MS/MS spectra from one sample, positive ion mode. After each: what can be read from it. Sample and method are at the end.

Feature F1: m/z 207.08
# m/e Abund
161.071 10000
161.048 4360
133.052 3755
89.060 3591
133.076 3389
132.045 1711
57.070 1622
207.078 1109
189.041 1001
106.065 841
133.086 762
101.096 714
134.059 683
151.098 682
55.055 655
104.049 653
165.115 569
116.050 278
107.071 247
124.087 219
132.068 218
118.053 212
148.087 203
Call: Fragments with one fitting formula: 133.086 C6H13O3+, 101.096 C6H13O+, 89.060 C4H9O2+, 57.070 C4H9+, 55.055 C4H7+. Often a marker: 89.060 (polyethylene glycol unit); isomers are possible. Formula: undetermined. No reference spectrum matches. RT 12.3 min.

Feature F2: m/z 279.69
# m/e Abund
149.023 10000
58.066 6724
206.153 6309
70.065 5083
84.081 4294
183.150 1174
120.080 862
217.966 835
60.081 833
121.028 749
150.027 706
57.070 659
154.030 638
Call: Fragments with one fitting formula: 70.065 C4H8N+, 60.081 C3H10N+, 58.066 C3H8N+, 57.070 C4H9+. Often a marker: 70.065 (proline immonium); isomers are possible. Formula: undetermined. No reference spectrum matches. RT 13.0 min.

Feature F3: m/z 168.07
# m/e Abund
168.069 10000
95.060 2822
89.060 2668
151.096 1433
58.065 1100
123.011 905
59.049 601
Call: Fragments with one fitting formula: 95.060 C5H7N2+, 89.060 C4H9O2+, 59.049 C3H7O+, 58.065 C3H8N+. Often a marker: 89.060 (polyethylene glycol unit); isomers are possible. Formula: undetermined. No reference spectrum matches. RT 14.3 min.

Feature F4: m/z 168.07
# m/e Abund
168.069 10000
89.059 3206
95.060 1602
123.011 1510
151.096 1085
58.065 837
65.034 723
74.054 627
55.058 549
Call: Fragments with one fitting formula: 89.059 C4H9O2+, 58.065 C3H8N+. Often a marker: 89.059 (polyethylene glycol unit); isomers are possible. Formula: undetermined. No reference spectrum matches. RT 16.0 min.

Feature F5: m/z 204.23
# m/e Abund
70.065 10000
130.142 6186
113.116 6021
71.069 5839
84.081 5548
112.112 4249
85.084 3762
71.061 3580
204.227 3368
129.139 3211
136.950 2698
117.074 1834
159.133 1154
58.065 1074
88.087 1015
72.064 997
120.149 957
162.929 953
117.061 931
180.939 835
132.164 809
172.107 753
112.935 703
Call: Formula: undetermined. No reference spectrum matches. RT 16.7 min.

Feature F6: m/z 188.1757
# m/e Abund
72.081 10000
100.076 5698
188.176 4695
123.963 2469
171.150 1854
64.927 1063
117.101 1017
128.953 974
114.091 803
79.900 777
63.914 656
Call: Fragments with one fitting formula: 171.150 C9H19N2O+, 114.091 C6H12NO+, 100.076 C5H10NO+, 72.081 C4H10N+. Formula: undetermined. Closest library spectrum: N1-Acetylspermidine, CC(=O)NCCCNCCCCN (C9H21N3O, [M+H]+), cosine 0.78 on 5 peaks; too weak to name it. RT 17.6 min.

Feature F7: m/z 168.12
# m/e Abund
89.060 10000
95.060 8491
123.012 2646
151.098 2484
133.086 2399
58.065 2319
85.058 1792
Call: Formula: undetermined. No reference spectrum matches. RT 18.0 min.

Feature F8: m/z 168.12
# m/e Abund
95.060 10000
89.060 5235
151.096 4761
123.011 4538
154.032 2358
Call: Formula: undetermined. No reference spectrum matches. RT 18.4 min.

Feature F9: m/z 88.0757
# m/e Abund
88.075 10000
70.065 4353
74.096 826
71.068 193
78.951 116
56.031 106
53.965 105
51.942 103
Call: Fragments with one fitting formula: 70.065 C4H8N+. Often a marker: 70.065 (proline immonium); isomers are possible. Formula: undetermined. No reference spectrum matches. RT 19.8 min.

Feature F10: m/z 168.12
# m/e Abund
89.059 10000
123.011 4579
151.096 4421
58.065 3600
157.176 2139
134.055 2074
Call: Formula: undetermined. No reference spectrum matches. RT 21.0 min.

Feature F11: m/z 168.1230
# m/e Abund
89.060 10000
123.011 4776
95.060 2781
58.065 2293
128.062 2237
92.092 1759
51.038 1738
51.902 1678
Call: Fragments with one fitting formula: 95.060 C5H7N2+. Formula: undetermined. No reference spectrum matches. RT 21.8 min.

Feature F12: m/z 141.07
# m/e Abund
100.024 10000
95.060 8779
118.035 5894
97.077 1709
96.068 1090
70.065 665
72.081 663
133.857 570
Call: Formula: undetermined. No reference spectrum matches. RT 22.3 min.

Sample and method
Sample origin: Homo sapiens
Mass spectrometer: Q Exactive
Extract: chloroform/methanol/water (1:3:1)
Method: pHILIC, Q Exactive, positive mode MS/MS
Clinical group: resistant hypertension patients
Smoking: NonSmoker
Material: urine
Study: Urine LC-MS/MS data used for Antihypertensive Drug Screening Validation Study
